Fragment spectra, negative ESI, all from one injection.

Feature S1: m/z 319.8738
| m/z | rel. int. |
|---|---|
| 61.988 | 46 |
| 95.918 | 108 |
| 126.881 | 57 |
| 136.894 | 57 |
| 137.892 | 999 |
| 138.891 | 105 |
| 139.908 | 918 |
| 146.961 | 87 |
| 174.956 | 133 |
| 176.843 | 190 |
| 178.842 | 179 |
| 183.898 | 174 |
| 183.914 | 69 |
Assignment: Reads as inorganic or metal-containing ion. Collision energy 30.

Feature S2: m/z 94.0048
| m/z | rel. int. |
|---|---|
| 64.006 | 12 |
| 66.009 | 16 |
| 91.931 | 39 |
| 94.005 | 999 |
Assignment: Composition C3N3O-; not identified further. Collision energy 10.

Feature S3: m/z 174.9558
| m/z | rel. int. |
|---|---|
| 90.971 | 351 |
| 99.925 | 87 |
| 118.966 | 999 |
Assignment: Reads as inorganic or metal-containing ion. Collision energy 50.

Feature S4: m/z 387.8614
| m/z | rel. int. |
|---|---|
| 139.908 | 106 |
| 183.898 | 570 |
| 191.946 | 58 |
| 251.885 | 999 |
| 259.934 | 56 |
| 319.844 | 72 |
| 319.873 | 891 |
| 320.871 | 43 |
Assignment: Reads as inorganic or metal-containing ion. Collision energy 10.

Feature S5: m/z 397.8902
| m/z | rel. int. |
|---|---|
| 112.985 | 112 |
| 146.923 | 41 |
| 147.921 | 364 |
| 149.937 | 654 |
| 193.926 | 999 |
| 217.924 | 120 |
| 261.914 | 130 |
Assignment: Reads as inorganic or metal-containing ion. Collision energy 25.

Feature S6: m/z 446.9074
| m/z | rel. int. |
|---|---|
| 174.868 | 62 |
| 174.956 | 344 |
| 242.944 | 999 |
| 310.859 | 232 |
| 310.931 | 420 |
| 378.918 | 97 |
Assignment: Reads as inorganic or metal-containing ion. Collision energy 15.

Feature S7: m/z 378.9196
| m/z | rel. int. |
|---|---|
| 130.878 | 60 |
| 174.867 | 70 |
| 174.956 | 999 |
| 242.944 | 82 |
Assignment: Reads as inorganic or metal-containing ion. Collision energy 25.

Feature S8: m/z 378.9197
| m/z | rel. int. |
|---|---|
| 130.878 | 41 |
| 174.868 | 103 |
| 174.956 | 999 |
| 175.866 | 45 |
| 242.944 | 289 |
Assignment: Reads as inorganic or metal-containing ion. Collision energy 20.

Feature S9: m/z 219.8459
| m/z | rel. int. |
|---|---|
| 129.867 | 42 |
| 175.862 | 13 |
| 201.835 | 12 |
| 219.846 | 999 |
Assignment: Reads as inorganic or metal-containing ion. Collision energy 20.

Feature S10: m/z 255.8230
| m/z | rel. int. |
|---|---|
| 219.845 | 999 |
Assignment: Reads as inorganic or metal-containing ion. A better scan would help confirm this. Collision energy 25.

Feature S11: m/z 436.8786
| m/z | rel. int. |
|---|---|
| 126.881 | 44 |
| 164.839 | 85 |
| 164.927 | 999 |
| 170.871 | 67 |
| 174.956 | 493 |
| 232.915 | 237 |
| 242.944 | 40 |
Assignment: Reads as inorganic or metal-containing ion. Collision energy 30.

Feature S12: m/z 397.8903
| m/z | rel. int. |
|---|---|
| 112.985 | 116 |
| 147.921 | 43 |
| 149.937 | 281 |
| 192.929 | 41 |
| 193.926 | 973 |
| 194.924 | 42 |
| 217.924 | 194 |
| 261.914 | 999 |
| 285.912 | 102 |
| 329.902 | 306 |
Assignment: Reads as inorganic or metal-containing ion. Collision energy 15.

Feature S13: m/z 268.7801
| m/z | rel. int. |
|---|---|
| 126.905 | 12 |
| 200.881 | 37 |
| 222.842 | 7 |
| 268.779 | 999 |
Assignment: Reads as inorganic or metal-containing ion. A better scan would help confirm this. Collision energy 10.

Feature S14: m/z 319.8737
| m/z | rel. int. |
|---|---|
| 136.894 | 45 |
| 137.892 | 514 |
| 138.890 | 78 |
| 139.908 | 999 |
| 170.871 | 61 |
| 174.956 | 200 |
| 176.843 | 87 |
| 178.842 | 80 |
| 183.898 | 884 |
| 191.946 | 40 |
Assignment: Reads as inorganic or metal-containing ion. Collision energy 20.

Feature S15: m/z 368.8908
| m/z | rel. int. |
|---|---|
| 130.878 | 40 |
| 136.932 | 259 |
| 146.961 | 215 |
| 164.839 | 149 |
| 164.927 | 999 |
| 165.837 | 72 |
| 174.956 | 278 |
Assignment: Reads as inorganic or metal-containing ion. Collision energy 40.

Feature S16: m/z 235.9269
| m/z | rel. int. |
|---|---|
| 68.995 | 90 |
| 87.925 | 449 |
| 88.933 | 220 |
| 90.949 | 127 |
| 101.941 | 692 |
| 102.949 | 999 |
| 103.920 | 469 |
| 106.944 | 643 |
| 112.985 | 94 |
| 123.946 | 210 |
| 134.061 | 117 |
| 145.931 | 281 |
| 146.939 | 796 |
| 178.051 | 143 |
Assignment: Reads as inorganic or metal-containing ion. A better scan would help confirm this. Collision energy 30.

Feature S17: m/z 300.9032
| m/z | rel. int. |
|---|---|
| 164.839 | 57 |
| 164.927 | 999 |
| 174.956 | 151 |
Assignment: Reads as inorganic or metal-containing ion. Collision energy 20.

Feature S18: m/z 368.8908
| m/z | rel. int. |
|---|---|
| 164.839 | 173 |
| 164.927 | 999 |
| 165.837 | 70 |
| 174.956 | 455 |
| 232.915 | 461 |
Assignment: Reads as inorganic or metal-containing ion. Collision energy 20.

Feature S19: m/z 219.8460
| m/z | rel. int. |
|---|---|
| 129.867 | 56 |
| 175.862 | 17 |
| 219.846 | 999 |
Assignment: Reads as inorganic or metal-containing ion. A better scan would help confirm this. Collision energy 15.

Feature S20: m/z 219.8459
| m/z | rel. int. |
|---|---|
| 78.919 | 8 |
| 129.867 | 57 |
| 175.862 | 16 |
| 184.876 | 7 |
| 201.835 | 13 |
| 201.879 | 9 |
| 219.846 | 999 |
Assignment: Reads as inorganic or metal-containing ion. Collision energy 25.

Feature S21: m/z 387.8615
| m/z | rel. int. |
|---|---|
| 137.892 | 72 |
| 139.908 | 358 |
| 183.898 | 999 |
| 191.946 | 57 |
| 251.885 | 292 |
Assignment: Reads as inorganic or metal-containing ion. Collision energy 20.

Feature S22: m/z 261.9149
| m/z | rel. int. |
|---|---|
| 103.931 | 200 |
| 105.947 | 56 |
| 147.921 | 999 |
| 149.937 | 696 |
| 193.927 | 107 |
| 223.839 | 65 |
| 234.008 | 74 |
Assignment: Reads as inorganic or metal-containing ion. A better scan would help confirm this. Collision energy 20.

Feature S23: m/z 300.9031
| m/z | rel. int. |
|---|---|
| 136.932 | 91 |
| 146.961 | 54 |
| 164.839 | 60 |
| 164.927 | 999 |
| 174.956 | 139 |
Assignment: Reads as inorganic or metal-containing ion. Collision energy 25.

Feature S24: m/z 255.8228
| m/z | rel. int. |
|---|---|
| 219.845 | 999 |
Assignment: Reads as inorganic or metal-containing ion. Collision energy 20.

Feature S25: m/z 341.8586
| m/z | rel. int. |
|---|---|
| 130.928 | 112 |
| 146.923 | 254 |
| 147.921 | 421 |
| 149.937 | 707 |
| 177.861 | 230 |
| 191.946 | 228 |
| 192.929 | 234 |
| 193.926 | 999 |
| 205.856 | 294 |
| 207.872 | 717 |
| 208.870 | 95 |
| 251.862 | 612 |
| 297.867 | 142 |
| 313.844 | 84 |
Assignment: Reads as inorganic or metal-containing ion. Collision energy 15.

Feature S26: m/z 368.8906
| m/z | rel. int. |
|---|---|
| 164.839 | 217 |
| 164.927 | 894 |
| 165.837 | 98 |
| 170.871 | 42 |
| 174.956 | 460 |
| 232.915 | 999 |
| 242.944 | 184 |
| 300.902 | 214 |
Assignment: Reads as inorganic or metal-containing ion. Collision energy 15.

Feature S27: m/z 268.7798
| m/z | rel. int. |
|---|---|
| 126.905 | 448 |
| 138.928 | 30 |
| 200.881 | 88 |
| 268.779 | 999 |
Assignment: Reads as inorganic or metal-containing ion. Collision energy 25.

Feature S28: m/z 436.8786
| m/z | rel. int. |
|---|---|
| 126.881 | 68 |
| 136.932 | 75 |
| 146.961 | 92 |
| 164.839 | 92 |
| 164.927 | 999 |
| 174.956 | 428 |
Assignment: Reads as inorganic or metal-containing ion. Collision energy 40.

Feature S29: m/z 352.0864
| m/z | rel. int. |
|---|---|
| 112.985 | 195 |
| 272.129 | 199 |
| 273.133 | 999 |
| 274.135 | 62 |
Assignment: Composition C16H18NO6S-; not identified further. A better scan would help confirm this. Some main peaks are unassigned, so the spectrum may be mixed. Collision energy 10.

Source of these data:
Source given for the study: Homo sapiens
Title: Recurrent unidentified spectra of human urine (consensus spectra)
